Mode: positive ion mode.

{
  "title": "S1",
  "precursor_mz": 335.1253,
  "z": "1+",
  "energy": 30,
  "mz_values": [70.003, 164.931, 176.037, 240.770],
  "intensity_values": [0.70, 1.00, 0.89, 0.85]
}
Tentative composition C19H20NaO4+. Another ion of the same compound would help confirm this. Much of the strong signal is not assigned to this ion. Elutes at 56 s.

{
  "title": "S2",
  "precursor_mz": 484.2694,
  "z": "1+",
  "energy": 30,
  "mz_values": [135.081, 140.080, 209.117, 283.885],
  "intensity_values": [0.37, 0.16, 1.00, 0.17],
  "ion": ["C9H11O+", "", "C12H17O3+", ""]
}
Tentative composition C28H38NO6+. Another ion of the same compound would help confirm this. (p = 0.83). Elutes at 59 s.

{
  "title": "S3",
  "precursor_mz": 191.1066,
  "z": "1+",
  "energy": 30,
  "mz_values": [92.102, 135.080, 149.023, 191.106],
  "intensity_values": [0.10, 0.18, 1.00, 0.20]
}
Composition C12H15O2+; not identified further. Another ion of the same compound would help confirm this. Much of the strong signal is not assigned to this ion. The spectrum may be mixed. Elutes at 60 s.

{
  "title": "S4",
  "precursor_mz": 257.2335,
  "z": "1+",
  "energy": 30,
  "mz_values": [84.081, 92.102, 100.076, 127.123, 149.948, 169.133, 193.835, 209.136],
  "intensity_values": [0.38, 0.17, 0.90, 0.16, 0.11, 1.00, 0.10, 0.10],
  "ion": ["C5H10N+", "", "C5H10NO+", "C7H15N2+", "", "C9H17N2O+ (loss of C4H12N2)", "", ""]
}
C13H29N4O+; most likely C13H28N4O as [M+H]+. No structure assigned. (p = 0.72). Elutes at 59 s.

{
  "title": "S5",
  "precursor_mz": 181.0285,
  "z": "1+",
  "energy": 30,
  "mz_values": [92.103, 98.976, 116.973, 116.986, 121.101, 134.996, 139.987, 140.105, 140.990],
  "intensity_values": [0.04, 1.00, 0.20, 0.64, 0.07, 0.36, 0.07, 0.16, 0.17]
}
Reads as inorganic or metal-containing ion. (p = 0.80). Elutes at 58 s.

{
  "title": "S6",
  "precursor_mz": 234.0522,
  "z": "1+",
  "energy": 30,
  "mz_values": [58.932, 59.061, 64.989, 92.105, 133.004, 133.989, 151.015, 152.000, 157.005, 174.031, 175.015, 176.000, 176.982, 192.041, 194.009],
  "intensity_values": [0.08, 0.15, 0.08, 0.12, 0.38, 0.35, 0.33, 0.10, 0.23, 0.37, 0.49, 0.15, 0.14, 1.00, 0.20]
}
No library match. No formula scored well. Losses from the precursor: C2H2O to 192.041, C2H4O2 to 174.031. Elutes at 58 s.

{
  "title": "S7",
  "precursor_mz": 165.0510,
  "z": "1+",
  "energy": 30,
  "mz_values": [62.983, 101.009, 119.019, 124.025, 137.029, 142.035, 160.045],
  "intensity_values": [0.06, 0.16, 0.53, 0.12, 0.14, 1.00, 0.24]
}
Likely magnesium adduct ion: MgC6H9N2O2+. (p = 0.94). Elutes at 61 s.

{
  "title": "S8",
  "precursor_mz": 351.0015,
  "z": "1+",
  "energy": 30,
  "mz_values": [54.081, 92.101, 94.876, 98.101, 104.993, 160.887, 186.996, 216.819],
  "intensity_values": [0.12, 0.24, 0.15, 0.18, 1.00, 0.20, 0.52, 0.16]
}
Likely salt cluster ion: C8H12O8Na5+. (p = 0.81). Elutes at 56 s.

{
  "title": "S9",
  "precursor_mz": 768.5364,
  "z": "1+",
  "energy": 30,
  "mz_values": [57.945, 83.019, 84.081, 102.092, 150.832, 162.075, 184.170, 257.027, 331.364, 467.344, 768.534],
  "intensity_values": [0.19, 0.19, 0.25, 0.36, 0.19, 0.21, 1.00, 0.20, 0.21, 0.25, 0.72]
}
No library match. No formula scored well. Elutes at 57 s.

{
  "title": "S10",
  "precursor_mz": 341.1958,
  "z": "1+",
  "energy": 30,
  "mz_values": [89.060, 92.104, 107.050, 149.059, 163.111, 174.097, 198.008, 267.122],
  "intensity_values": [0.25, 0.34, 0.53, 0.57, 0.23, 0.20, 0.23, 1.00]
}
Composition C18H29O6+; not identified further. This scan alone may not settle the call. Elutes at 55 s.

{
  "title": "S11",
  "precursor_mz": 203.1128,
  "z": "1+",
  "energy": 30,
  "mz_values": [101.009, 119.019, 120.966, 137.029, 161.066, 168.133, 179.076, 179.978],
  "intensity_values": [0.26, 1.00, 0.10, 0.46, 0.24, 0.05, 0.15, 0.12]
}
Likely magnesium adduct ion: MgC8H19O4+. (p = 0.80) The spectrum may be mixed. Elutes at 57 s.

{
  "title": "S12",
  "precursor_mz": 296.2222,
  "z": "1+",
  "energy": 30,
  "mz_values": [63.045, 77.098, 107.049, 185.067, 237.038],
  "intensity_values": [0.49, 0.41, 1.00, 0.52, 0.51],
  "ion": ["C2H7O2+", "", "C7H7O+", "", ""]
}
Tentative composition C17H30NO3+. (p = 0.85). Elutes at 58 s.

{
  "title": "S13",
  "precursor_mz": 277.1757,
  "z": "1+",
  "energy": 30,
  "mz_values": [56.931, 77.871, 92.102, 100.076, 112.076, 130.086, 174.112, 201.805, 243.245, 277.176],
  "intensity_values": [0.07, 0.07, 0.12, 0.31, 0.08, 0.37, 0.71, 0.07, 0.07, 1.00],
  "ion": ["", "", "", "C5H10NO+", "C6H10NO+", "C6H12NO2+", "C8H16NO3+", "", "", "precursor"]
}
Tentative composition C12H25N2O5+. (p = 0.81). Elutes at 56 s.

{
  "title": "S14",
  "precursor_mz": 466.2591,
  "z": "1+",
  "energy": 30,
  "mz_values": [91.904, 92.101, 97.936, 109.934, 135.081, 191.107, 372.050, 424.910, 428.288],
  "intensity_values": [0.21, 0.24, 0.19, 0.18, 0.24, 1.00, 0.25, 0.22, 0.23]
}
Composition C28H36NO5+; not identified further. This scan alone may not settle the call. Much of the strong signal is not assigned to this ion. Elutes at 60 s.

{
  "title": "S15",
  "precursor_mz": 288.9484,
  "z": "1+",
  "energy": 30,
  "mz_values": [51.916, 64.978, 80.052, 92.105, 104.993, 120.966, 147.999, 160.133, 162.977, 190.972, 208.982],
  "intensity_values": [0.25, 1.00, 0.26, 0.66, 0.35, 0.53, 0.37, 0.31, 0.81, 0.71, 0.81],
  "ion": ["", "", "", "", "", "", "", "", "C2H5NaO5P+", "C3H5NaO6P+ (loss of H3PO4)", "C3H7NaO7P+ (loss of HPO3)"]
}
Tentatively 2,3-Bisphosphoglyceric acid, O=C(O)C(COP(=O)(O)O)OP(=O)(O)O (C3H8O10P2, [M+Na]+). (p = 0.56). Elutes at 56 s.
Chance of each structure for C3H8O10P2 [M+Na]+: 2,3-Bisphosphoglyceric acid, O=C(O)C(COP(=O)(O)O)OP(=O)(O)O (56%) | 1,3-Bisphosphoglyceric acid, O=C(OP(=O)(O)O)C(O)COP(=O)(O)O (24%) | O=C(O)C(O)COP(=O)(O)OP(=O)(O)O (4%) | phosphono 3-hydroxy-2-phosphonooxypropanoate, O=C(OP(=O)(O)O)C(CO)OP(=O)(O)O (4%) | not listed (12%)

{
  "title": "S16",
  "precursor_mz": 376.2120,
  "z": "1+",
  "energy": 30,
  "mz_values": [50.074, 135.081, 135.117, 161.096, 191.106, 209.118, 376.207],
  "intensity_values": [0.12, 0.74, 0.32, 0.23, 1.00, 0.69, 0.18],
  "ion": ["", "C9H11O+", "C10H15+", "C11H13O+", "C12H15O2+ from *C(C)(C)c1ccc(OCC2CO2)cc1", "C12H17O3+ from *C(C)(C)c1ccc(OCC(O)CO)cc1", ""]
}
Likely Bisphenol A (2,3-dihydroxypropyl) glycidyl ether, CC(C)(c1ccc(OCC(O)CO)cc1)c1ccc(OCC2CO2)cc1 (C21H26O5, [M+NH4]+). Class: Benzene and substituted derivatives. (p = 0.87). Elutes at 58 s.
Chance of each structure for C21H26O5 [M+NH4]+: Bisphenol A (2,3-dihydroxypropyl) glycidyl ether, CC(C)(c1ccc(OCC(O)CO)cc1)c1ccc(OCC2CO2)cc1 (87%) | not listed (13%)

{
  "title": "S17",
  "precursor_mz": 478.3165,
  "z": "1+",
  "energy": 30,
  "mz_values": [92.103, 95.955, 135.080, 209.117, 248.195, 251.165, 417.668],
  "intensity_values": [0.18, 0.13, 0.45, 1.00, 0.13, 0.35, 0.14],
  "ion": ["", "", "C9H11O+", "C12H17O3+", "", "C15H23O3+", ""]
}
Tentatively CC(C)OCC(O)COc1ccc(C(C)(C)c2ccc(OCC(O)COC(C)C)cc2)cc1 (C27H40O6, [M+NH4]+). Class: Benzene and substituted derivatives. (p = 0.59). Elutes at 59 s.
Chance of each structure for C27H40O6 [M+NH4]+: CC(C)OCC(O)COc1ccc(C(C)(C)c2ccc(OCC(O)COC(C)C)cc2)cc1 (59%) | not listed (41%)

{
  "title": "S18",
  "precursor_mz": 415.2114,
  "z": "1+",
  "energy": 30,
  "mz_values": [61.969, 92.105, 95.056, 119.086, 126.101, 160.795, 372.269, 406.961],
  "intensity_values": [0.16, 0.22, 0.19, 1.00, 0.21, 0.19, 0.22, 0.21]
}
Tentative composition C24H31O6+. Much of the strong signal is not assigned to this ion. Elutes at 56 s.

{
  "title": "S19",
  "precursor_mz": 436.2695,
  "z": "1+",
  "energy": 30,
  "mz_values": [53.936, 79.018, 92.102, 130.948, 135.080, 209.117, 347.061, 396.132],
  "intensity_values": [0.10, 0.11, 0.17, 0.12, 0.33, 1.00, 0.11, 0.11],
  "ion": ["", "C5H3O+", "", "", "C9H11O+", "C12H17O3+", "", ""]
}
Likely CC(C)OCC(O)COc1ccc(C(C)(C)c2ccc(OCC(O)CO)cc2)cc1 (C24H34O6, [M+NH4]+). Class: Benzene and substituted derivatives. (p = 0.75). Elutes at 55 s.
Chance of each structure for C24H34O6 [M+NH4]+: CC(C)OCC(O)COc1ccc(C(C)(C)c2ccc(OCC(O)CO)cc2)cc1 (75%) | not listed (25%)

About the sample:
Species: Homo sapiens
MS platform: Thermo Q Exactive Orbitrap
Sample: extract: MeOH:MeCN:H2O (5:3:2); method: lipidomics, positive mode; material: cultured CD34+-derived reticulocytes
Data set: Complete absence of GLUT1 does not impair human terminal erythroid differentiation
Repository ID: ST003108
